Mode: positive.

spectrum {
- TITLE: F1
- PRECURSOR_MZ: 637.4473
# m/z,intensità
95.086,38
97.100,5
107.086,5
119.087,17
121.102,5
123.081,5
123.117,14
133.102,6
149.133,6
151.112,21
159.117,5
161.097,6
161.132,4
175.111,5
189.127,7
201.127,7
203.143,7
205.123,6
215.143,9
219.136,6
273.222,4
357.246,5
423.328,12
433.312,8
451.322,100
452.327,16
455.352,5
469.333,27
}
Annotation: Tentative composition C40H61O6+. Estimated probability 0.89. Retention 16.8 min.
Peaks:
m/z 469.333 C30H45O4+
m/z 455.352 C30H47O3+
m/z 451.322 C30H43O3+
m/z 433.312 C30H41O2+
m/z 423.328 C29H43O2+
m/z 273.222 C19H29O+
m/z 215.143 C15H19O+
m/z 205.123 C13H17O2+
m/z 203.143 C14H19O+
m/z 201.127 C14H17O+
m/z 189.127 C13H17O+
m/z 161.097 C11H13O+
m/z 151.112 C10H15O+
m/z 123.081 C8H11O+
m/z 119.087 C9H11+
m/z 107.086 C8H11+
m/z 95.086 C7H11+

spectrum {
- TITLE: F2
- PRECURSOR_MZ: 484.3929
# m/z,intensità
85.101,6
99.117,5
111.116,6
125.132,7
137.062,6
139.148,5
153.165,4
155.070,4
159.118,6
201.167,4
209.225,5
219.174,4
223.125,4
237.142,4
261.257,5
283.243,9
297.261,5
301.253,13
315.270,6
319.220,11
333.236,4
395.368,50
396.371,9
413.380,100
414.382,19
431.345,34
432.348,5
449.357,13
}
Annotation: Tentative composition C29H55ClNO2+. Estimated probability 0.89. Retention 16.8 min.
Peaks:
m/z 449.357 C29H50ClO+
m/z 431.345 C29H48Cl+
m/z 261.257 C19H33+
m/z 237.142 C15H22Cl+
m/z 139.148 C10H19+
m/z 125.132 C9H17+
m/z 111.116 C8H15+
m/z 99.117 C7H15+
m/z 85.101 C6H13+

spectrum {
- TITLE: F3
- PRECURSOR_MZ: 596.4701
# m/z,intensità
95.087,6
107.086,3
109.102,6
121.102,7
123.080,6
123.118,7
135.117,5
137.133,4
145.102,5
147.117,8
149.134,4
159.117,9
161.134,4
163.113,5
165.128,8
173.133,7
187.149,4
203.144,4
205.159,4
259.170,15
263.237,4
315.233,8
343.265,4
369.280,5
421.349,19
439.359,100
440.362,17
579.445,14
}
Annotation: Tentative composition C38H62NO4+. Estimated probability 0.52. Retention 16.8 min.
Peaks:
m/z 579.445 C38H59O4+
m/z 439.359 C30H47O2+
m/z 421.349 C30H45O+
m/z 369.280 C25H37O2+
m/z 343.265 C23H35O2+
m/z 315.233 C21H31O2+
m/z 259.170 C17H23O2+
m/z 205.159 C14H21O+
m/z 203.144 C14H19O+
m/z 173.133 C13H17+
m/z 165.128 C11H17O+
m/z 163.113 C11H15O+
m/z 145.102 C11H13+
m/z 123.080 C8H11O+
m/z 109.102 C8H13+
m/z 95.087 C7H11+

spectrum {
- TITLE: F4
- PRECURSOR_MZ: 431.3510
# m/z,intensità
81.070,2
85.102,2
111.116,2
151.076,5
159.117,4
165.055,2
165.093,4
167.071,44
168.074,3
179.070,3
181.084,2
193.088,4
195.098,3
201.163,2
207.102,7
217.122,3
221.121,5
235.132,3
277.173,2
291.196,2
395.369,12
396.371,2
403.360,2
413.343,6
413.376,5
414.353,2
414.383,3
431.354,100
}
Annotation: Likely formula C28H46O3 ([M+H]+, ion C28H47O3+). Estimated probability 0.73. Retention 16.8 min.
Candidates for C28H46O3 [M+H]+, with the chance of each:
CC(=CCC1=C(O)C(C)=C(C)C(=O)C1=O)CCCC(C)CCCC(C)CCCC(C)C, p=25%
CC1=C(C)C2=C(CCC(C)(CCCC(C)CCCC(C)CCCC(C)C)O2)C(=O)C1=O, p=19%
2-hexadecyl-2,7,8-trimethyl-3,4-dihydrochromene-5,6-dione, CCCCCCCCCCCCCCCCC1(C)CCC2=C(O1)C(C)=C(C)C(=O)C2=O, p=3%
something else, p=53%
Peaks:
m/z 431.354 precursor
m/z 413.343 C28H45O2+
m/z 403.360 C27H47O2+
m/z 291.196 C18H27O3+
m/z 235.132 C14H19O3+
m/z 217.122 C14H17O2+
m/z 207.102 C12H15O3+
m/z 193.088 C11H13O3+
m/z 179.070 C10H11O3+
m/z 167.071 C9H11O3+
m/z 165.093 C10H13O2+
m/z 165.055 C9H9O3+
m/z 151.076 C9H11O2+
m/z 85.102 C6H13+

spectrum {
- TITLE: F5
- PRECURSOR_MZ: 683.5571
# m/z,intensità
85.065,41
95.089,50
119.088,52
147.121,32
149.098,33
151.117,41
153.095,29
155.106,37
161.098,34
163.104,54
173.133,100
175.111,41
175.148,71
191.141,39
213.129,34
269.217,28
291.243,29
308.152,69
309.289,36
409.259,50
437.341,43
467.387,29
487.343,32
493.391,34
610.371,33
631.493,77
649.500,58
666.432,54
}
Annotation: By mass alone: 173.133 C13H17+. No formula scored well. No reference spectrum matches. Retention 16.8 min.

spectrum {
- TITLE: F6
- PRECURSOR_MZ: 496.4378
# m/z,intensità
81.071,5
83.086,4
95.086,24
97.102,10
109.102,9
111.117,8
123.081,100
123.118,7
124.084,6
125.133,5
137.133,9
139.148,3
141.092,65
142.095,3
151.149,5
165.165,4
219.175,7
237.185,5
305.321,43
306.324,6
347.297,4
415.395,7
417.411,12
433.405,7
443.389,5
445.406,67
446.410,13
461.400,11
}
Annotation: Tentative composition C30H58NO4+. Estimated probability 0.57. Retention 16.9 min.
Peaks:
m/z 461.400 C30H53O3+
m/z 443.389 C30H51O2+
m/z 433.405 C29H53O2+
m/z 417.411 C29H53O+
m/z 415.395 C29H51O+
m/z 305.321 C22H41+
m/z 237.185 C15H25O2+
m/z 219.175 C15H23O+
m/z 151.149 C11H19+
m/z 141.092 C8H13O2+
m/z 137.133 C10H17+
m/z 125.133 C9H17+
m/z 123.081 C8H11O+
m/z 111.117 C8H15+
m/z 109.102 C8H13+
m/z 97.102 C7H13+
m/z 95.086 C7H11+
m/z 83.086 C6H11+
m/z 81.071 C6H9+

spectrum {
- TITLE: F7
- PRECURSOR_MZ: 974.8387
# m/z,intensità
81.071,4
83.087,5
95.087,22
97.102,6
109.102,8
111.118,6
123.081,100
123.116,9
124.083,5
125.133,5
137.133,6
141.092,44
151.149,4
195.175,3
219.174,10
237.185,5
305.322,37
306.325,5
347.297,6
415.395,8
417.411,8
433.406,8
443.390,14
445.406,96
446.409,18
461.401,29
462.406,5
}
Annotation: Tentative composition C60H112NO8+. Estimated probability 0.69. Retention 16.9 min.
Candidates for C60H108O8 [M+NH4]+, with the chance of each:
Anhydrosorbitol trioleate, CCCCCCCCC=CCCCCCCCC(=O)OCC(OC(=O)CCCCCCCC=CCCCCCCCC)C1OCC(O)C1OC(=O)CCCCCCCC=CCCCCCCCC, p=46%
something else, p=54%
Peaks:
m/z 461.401 C30H53O3+
m/z 445.406 C30H53O2+
m/z 443.390 C30H51O2+
m/z 433.406 C29H53O2+
m/z 417.411 C29H53O+
m/z 415.395 C29H51O+
m/z 347.297 C23H39O2+
m/z 305.322 C22H41+
m/z 237.185 C15H25O2+
m/z 219.174 C15H23O+
m/z 151.149 C11H19+
m/z 141.092 C8H13O2+
m/z 137.133 C10H17+
m/z 125.133 C9H17+
m/z 123.081 C8H11O+
m/z 111.118 C8H15+
m/z 109.102 C8H13+
m/z 97.102 C7H13+
m/z 95.087 C7H11+
m/z 83.087 C6H11+
m/z 81.071 C6H9+

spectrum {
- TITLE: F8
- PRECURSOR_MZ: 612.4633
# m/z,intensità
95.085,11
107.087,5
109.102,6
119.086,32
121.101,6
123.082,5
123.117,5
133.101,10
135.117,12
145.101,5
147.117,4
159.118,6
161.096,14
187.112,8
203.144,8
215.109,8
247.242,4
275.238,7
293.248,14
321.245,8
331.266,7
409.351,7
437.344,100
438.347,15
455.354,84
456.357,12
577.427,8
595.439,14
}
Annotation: Tentative composition C38H62NO5+. Estimated probability 0.81. Retention 17.0 min.
Peaks:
m/z 595.439 C38H59O5+
m/z 577.427 C38H57O4+
m/z 455.354 C30H47O3+
m/z 437.344 C30H45O2+
m/z 331.266 C22H35O2+
m/z 321.245 C20H33O3+
m/z 293.248 C19H33O2+
m/z 275.238 C19H31O+
m/z 215.109 C14H15O2+
m/z 203.144 C14H19O+
m/z 187.112 C13H15O+
m/z 161.096 C11H13O+
m/z 145.101 C11H13+
m/z 119.086 C9H11+
m/z 109.102 C8H13+
m/z 107.087 C8H11+
m/z 95.085 C7H11+

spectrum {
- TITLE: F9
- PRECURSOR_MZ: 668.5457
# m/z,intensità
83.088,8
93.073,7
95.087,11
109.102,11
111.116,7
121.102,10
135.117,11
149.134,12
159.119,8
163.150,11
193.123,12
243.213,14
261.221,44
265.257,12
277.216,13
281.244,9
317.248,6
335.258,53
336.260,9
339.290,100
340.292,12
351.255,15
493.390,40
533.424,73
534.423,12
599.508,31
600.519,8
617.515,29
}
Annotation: Tentative composition C39H74NO7+. Retention 17.0 min.
Peaks:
m/z 600.519 C35H70NO6+
m/z 493.390 C30H53O5+
m/z 351.255 C21H35O4+
m/z 339.290 C21H39O3+
m/z 335.258 C21H35O3+
m/z 317.248 C21H33O2+
m/z 277.216 C18H29O2+
m/z 261.221 C18H29O+
m/z 243.213 C18H27+
m/z 193.123 C12H17O2+
m/z 109.102 C8H13+
m/z 95.087 C7H11+

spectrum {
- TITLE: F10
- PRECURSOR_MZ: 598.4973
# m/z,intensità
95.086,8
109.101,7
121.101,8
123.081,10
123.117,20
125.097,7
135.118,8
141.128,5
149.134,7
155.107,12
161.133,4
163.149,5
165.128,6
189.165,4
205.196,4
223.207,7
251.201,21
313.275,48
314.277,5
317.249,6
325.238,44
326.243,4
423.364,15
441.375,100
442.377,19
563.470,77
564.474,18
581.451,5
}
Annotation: By mass alone: 125.097 C8H13O+, 109.101 C8H13+, 95.086 C7H11+. No formula scored well. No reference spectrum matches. Retention 17.0 min.

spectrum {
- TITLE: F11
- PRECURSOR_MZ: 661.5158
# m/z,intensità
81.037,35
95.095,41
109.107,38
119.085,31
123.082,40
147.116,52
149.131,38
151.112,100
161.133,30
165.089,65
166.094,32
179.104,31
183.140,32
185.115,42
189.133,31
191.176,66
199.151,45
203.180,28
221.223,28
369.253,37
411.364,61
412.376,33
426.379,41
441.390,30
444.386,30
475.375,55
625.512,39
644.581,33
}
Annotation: The ion is C39H69N2O6+. Another ion of the same compound would help confirm this. Retention 17.0 min.

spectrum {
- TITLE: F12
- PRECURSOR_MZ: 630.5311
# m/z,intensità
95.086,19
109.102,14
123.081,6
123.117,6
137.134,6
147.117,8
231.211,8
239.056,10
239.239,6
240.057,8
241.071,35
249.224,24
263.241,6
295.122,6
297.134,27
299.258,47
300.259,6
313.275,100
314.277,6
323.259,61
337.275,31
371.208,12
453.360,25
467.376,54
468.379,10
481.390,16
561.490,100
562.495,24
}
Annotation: Tentative composition C36H72NO7+. Retention 17.0 min.

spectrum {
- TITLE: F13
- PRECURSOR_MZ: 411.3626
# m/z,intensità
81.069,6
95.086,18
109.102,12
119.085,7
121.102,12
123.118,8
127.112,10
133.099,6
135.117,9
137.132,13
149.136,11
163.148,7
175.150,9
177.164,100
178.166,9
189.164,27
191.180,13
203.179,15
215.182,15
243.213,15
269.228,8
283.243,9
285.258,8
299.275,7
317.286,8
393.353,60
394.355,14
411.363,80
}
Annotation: Likely formula C29H46O ([M+H]+, ion C29H47O+). Estimated probability 0.77. Retention 17.1 min.
Candidates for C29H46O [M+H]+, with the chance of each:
CC1(C)CCC2CCC3(C)C(=CCC4C5(C)CCC(=O)C(C)(C)C5CCC43C)C2C1, p=12%
something else, p=88%
Peaks:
m/z 411.363 precursor
m/z 393.353 C29H45+
m/z 317.286 C22H37O+
m/z 299.275 C22H35+
m/z 285.258 C21H33+
m/z 283.243 C21H31+
m/z 269.228 C20H29+
m/z 243.213 C18H27+
m/z 191.180 C14H23+
m/z 189.164 C14H21+
m/z 177.164 C13H21+
m/z 137.132 C10H17+
m/z 127.112 C8H15O+
m/z 109.102 C8H13+
m/z 95.086 C7H11+
m/z 81.069 C6H9+

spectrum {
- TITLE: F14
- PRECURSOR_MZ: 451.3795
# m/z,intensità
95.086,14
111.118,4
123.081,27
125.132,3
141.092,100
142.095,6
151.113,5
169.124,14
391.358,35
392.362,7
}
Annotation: Tentative composition C28H51O4+. Estimated probability 0.87. Retention 17.1 min.
Peaks:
m/z 391.358 C26H47O2+
m/z 169.124 C10H17O2+
m/z 151.113 C10H15O+
m/z 141.092 C8H13O2+
m/z 123.081 C8H11O+
m/z 95.086 C7H11+

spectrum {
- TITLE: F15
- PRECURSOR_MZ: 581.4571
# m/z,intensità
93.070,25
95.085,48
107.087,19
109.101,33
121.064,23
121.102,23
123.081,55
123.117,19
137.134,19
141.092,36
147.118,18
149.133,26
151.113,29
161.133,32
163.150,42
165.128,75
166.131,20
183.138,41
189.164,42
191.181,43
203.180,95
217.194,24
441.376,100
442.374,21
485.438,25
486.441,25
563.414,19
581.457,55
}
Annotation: Tentative composition C38H61O4+. Estimated probability 0.67. Retention 17.1 min.
Peaks:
m/z 581.457 precursor
m/z 485.438 C33H57O2+
m/z 441.376 C30H49O2+
m/z 203.180 C15H23+
m/z 191.181 C14H23+
m/z 189.164 C14H21+
m/z 183.138 C11H19O2+
m/z 165.128 C11H17O+
m/z 151.113 C10H15O+
m/z 141.092 C8H13O2+
m/z 137.134 C10H17+
m/z 123.081 C8H11O+
m/z 109.101 C8H13+
m/z 107.087 C8H11+
m/z 95.085 C7H11+
m/z 93.070 C7H9+

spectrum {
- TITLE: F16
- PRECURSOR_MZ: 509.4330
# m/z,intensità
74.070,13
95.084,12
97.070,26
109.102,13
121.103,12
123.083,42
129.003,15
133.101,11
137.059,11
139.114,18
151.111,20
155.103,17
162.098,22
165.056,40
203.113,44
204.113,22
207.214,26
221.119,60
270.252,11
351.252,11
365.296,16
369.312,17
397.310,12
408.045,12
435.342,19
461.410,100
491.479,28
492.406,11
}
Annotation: The ion is C30H57N2O4+. Another ion of the same compound would help confirm this. Retention 17.1 min.

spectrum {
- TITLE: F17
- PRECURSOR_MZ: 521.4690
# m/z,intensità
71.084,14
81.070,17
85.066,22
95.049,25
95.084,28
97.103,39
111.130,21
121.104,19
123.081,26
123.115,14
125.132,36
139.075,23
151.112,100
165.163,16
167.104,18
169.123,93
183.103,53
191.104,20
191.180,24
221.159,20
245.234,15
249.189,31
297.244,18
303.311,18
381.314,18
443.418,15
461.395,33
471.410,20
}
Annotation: By mass alone: 125.132 C9H17+, 85.066 C5H9O+, 81.070 C6H9+. Tentative formulas, best first: C32H61N2O3+, score 0.49. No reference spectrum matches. Retention 17.1 min.

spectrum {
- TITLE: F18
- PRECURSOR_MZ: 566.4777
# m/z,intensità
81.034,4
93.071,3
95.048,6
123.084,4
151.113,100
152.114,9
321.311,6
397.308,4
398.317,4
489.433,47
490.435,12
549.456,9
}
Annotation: Tentative composition C34H64NO5+. Estimated probability 0.62. Retention 17.2 min.
Peaks:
m/z 549.456 C34H61O5+
m/z 489.433 C32H57O3+
m/z 151.113 C10H15O+

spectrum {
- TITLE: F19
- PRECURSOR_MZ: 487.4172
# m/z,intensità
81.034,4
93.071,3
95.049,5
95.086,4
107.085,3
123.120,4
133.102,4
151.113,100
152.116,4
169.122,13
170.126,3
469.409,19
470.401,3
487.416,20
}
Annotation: Mass differences fit H2O to 469.409. Tentative formulas, best first: C32H55O3+, score 0.90. If right, neutral C32H54O3, [M+H]+. Under C32H55O3+: assigned ions: 169.122 C10H17O2+, 151.113 C10H15O+, 95.049 C6H7O+. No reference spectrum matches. Retention 17.2 min.

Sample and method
Source given for the study: eudicotyledons
Instrument: Maxis II q-TOF
Preparation in this study: Plant extracts analysed on a Maxis II q-TOF with MS2 acquisition; solvent blanks and pooled QC injections interspersed.
Study: Various plant parts
